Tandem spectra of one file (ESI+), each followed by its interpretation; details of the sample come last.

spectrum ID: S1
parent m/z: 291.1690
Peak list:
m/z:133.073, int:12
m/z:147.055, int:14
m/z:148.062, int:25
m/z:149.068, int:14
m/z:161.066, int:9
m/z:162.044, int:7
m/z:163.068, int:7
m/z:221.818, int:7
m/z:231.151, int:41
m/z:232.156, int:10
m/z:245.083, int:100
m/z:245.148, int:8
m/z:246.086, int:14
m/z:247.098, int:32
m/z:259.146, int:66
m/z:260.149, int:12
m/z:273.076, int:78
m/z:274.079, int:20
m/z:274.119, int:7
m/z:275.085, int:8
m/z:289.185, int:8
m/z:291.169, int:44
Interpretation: Ion formula probably C16H23N2O3+. A better scan would help confirm this. Much of the strong signal is not assigned to this ion. Observed at 3.7 min.

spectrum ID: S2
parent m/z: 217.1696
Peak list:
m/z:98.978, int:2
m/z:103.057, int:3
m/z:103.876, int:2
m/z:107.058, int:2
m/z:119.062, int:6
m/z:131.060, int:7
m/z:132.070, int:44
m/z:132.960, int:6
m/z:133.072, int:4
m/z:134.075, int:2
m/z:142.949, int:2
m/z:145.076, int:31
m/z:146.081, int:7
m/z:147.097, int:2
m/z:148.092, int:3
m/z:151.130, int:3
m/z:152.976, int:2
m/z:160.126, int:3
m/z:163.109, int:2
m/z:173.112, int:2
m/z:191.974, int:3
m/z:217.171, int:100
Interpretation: C14H21N2+; most likely C14H20N2 as [M+H]+. No structure assigned. A better scan would help confirm this. Observed at 4.3 min.
Assigned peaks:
217.171: precursor
145.076: C9H9N2+ loss of C5H12
131.060: C8H7N2+ loss of C6H14
119.062: C7H7N2+ loss of C7H14

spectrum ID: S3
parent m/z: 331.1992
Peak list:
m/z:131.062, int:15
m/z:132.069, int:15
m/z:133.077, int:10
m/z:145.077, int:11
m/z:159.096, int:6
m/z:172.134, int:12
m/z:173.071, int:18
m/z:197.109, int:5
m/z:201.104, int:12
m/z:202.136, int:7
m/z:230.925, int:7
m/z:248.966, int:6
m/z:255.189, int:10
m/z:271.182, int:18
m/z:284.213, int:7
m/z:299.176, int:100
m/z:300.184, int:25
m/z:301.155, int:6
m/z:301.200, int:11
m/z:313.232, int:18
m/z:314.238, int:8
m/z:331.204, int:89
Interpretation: Ion formula probably C19H27N2O3+. Observed at 4.3 min.
Assigned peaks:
331.204: precursor
301.155: C17H21N2O3+ loss of C2H6
299.176: C18H23N2O2+ loss of CH4O
271.182: C17H23N2O+ loss of C2H4O2
201.104: C12H13N2O+
197.109: C13H13N2+
173.071: C10H9N2O+
172.134: C9H18NO2+
145.077: C9H9N2+
133.077: C8H9N2+
131.062: C8H7N2+

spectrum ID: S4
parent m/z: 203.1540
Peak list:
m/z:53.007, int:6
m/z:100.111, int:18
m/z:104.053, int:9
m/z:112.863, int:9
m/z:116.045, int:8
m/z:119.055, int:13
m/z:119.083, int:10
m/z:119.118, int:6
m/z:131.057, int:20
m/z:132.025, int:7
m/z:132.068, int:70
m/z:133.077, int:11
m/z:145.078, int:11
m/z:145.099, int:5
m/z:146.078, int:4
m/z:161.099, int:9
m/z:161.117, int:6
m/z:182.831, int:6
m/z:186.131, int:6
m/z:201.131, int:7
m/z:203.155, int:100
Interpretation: C13H19N2+; most likely C13H18N2 as [M+H]+. No structure assigned. Observed at 3.9 min.
Assigned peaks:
203.155: precursor
133.077: C8H9N2+ loss of C5H10
100.111: C6H14N+
Chance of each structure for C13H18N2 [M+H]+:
2-hexyl-1H-benzimidazole, CCCCCCc1nc2ccccc2[nH]1 (28%)
other (72%)

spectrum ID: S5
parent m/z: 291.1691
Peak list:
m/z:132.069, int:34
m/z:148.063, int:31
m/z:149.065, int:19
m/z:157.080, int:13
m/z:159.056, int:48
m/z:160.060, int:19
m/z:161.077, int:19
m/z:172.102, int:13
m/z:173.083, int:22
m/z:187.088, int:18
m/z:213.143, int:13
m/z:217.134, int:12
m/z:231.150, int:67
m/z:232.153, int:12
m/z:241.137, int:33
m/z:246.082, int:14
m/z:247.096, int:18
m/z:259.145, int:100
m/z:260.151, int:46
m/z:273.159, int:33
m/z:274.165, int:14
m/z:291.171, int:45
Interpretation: C16H23N2O3+; most likely C16H22N2O3 as [M+H]+. No structure assigned. Observed at 3.8 min.
Assigned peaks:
291.171: precursor
273.159: C16H21N2O2+ loss of H2O
259.145: C15H19N2O2+ loss of CH4O
231.150: C14H19N2O+ loss of C2H4O2
217.134: C13H17N2O+ loss of C3H6O2
187.088: C11H11N2O+
159.056: C9H7N2O+

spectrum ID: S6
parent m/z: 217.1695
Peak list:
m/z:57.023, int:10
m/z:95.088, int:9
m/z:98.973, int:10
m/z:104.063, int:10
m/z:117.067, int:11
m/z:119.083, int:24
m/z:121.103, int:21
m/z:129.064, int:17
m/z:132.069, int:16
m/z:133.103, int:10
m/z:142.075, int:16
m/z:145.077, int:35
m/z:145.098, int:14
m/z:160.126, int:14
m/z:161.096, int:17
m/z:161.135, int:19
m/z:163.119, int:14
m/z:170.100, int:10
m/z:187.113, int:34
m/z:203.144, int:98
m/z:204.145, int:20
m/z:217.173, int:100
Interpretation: The ion is C14H21N2+. A better scan would help confirm this. Much of the strong signal is not assigned to this ion. Observed at 4.4 min.

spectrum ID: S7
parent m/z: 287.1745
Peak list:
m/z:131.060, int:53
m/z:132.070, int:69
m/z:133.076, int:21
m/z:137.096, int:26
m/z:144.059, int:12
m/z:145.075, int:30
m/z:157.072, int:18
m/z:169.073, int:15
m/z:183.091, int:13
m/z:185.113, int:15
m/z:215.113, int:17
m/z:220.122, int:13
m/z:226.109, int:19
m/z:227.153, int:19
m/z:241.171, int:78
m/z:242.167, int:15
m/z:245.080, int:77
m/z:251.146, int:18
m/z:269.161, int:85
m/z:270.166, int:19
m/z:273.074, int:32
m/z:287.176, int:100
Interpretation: C17H23N2O2+; most likely C17H22N2O2 as [M+H]+. No structure assigned. Observed at 3.8 min.

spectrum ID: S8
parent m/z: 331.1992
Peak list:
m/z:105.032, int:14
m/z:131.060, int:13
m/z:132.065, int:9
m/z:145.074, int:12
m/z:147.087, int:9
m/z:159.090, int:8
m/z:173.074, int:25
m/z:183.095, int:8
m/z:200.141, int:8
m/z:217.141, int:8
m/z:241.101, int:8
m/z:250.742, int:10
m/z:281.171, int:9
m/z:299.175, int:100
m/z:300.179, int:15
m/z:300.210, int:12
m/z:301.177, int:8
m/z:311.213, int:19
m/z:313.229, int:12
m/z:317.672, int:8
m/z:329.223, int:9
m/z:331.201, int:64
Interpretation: Mass differences fit CH4O to 299.175. Fragments with one fitting formula: 132.065 C5H10NO3+. Observed at 4.3 min.

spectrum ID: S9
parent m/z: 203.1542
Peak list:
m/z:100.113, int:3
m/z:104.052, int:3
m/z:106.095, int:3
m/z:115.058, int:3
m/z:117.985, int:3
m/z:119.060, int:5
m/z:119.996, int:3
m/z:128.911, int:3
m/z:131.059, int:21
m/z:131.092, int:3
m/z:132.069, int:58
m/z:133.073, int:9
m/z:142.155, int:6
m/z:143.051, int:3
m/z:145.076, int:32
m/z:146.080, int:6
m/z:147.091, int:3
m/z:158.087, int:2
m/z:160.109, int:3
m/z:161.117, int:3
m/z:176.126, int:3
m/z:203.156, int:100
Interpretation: C13H19N2+; most likely C13H18N2 as [M+H]+. No structure assigned. A better scan would help confirm this. Observed at 3.9 min.
Assigned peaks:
203.156: precursor
147.091: C9H11N2+ loss of C4H8
145.076: C9H9N2+ loss of C4H10
131.059: C8H7N2+ loss of C5H12
119.060: C7H7N2+ loss of C6H12
100.113: C6H14N+
Chance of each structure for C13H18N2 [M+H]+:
2-hexyl-1H-benzimidazole, CCCCCCc1nc2ccccc2[nH]1 (17%)
other (83%)

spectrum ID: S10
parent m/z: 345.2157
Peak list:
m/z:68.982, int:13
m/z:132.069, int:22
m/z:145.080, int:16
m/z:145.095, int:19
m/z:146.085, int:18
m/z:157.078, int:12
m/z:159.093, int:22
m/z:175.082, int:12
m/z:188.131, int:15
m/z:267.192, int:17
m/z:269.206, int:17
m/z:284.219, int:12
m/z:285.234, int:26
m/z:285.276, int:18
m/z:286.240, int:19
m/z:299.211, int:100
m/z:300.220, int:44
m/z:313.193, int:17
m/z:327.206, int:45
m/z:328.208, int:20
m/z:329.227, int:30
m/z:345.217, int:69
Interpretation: Ion formula probably C20H29N2O3+. Observed at 4.2 min.
Assigned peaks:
345.217: precursor
327.206: C20H27N2O2+ loss of H2O
313.193: C19H25N2O2+ loss of CH4O
299.211: C19H27N2O+ loss of CH2O2
159.093: C10H11N2+
145.095: C6H13N2O2+

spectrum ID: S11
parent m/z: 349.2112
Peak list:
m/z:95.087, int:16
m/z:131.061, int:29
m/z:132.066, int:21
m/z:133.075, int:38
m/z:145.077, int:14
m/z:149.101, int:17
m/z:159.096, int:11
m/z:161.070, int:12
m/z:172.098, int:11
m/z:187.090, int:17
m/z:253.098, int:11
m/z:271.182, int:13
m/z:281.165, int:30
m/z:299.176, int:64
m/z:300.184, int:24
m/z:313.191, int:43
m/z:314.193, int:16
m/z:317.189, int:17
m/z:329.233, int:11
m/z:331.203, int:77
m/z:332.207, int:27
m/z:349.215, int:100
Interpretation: C19H29N2O4+; most likely C19H28N2O4 as [M+H]+. No structure assigned. Observed at 3.9 min.
Assigned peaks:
349.215: precursor
331.203: C19H27N2O3+ loss of H2O
317.189: C18H25N2O3+ loss of CH4O
313.191: C19H25N2O2+ loss of 2 H2O
299.176: C18H23N2O2+ loss of CH6O2
281.165: C18H21N2O+ loss of CH8O3
271.182: C17H23N2O+ loss of C2H6O3
172.098: C8H14NO3+
161.070: C9H9N2O+
145.077: C9H9N2+
133.075: C8H9N2+
132.066: C5H10NO3+
131.061: C8H7N2+
95.087: C7H11+

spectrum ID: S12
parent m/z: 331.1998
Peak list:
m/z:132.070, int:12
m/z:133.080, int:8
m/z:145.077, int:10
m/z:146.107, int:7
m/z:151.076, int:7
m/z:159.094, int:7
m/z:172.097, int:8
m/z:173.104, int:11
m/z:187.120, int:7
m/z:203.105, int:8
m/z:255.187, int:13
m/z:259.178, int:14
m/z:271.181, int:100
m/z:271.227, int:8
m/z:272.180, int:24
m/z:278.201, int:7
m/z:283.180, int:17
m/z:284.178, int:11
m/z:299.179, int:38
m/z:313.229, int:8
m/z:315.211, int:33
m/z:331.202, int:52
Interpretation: Ion formula probably C19H27N2O3+. Another ion of the same compound would help confirm this. Observed at 4.0 min.
Assigned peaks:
331.202: precursor
283.180: C18H23N2O+ loss of CH4O2
271.181: C17H23N2O+ loss of C2H4O2
259.178: C16H23N2O+ loss of C3H4O2
255.187: C17H23N2+ loss of C2H4O3
203.105: C13H15O2+
172.097: C8H14NO3+
159.094: C10H11N2+
151.076: C9H11O2+
145.077: C9H9N2+

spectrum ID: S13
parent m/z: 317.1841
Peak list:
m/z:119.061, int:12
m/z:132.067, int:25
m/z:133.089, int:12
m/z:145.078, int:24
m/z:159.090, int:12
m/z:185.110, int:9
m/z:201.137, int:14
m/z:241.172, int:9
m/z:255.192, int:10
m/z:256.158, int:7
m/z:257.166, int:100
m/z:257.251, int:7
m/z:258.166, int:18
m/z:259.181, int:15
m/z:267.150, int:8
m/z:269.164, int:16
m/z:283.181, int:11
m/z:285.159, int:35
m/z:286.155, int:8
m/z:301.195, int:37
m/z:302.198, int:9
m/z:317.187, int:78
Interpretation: Mass differences fit CH4O to 285.159, C2H4O2 to 257.166. Candidate ion formulas, none certain: C18H25N2O3+ (score 0.53, explains 84%). The first would be C18H24N2O3 as [M+H]+. Under C18H25N2O3+: fragment formulas: 285.159 C17H21N2O2+, 269.164 C17H21N2O+, 267.150 C17H19N2O+, 259.181 C16H23N2O+, 257.166 C16H21N2O+, 241.172 C16H21N2+, 201.137 C13H17N2+, 145.078 C9H9N2+, 132.067 C5H10NO3+, 119.061 C7H7N2+. Observed at 3.7 min.

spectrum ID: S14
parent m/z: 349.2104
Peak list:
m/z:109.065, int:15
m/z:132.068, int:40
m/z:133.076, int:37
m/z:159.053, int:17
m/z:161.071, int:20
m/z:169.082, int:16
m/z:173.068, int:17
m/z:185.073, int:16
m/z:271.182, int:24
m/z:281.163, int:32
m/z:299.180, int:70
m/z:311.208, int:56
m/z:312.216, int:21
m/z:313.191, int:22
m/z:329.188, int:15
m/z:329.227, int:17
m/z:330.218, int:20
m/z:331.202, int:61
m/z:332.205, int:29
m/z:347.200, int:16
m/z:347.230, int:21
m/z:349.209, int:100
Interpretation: Ion formula probably C19H29N2O4+. A better scan would help confirm this. Observed at 3.9 min.
Assigned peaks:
349.209: precursor
331.202: C19H27N2O3+ loss of H2O
313.191: C19H25N2O2+ loss of 2 H2O
271.182: C17H23N2O+ loss of C2H6O3
161.071: C9H9N2O+
133.076: C8H9N2+
109.065: C7H9O+

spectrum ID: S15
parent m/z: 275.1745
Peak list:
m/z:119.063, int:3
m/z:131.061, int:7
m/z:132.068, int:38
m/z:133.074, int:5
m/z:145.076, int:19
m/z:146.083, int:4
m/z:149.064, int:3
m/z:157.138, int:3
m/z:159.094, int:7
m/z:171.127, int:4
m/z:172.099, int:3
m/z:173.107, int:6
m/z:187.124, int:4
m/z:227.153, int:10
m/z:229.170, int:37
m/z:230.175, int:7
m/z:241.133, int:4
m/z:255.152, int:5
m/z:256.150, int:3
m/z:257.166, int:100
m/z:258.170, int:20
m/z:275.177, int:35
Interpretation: Tentatively 9-(1H-benzimidazol-2-yl)nonanoic acid, O=C(O)CCCCCCCCc1nc2ccccc2[nH]1 (C16H22N2O2, [M+H]+). Observed at 3.7 min.
Assigned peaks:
275.177: precursor
257.166: C16H21N2O+ loss of H2O
241.133: C15H17N2O+ loss of CH6O
229.170: C15H21N2+ loss of CH2O2
227.153: C15H19N2+ loss of CH4O2
173.107: C11H13N2+
145.076: C9H9N2+
131.061: C8H7N2+
Chance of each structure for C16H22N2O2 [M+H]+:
9-(1H-benzimidazol-2-yl)nonanoic acid, O=C(O)CCCCCCCCc1nc2ccccc2[nH]1 (69%)
other (31%)

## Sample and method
Acquired on: impact
Extract: carbon solid-phase filter
Method: injection 20 uL
Material: sea surface water
Data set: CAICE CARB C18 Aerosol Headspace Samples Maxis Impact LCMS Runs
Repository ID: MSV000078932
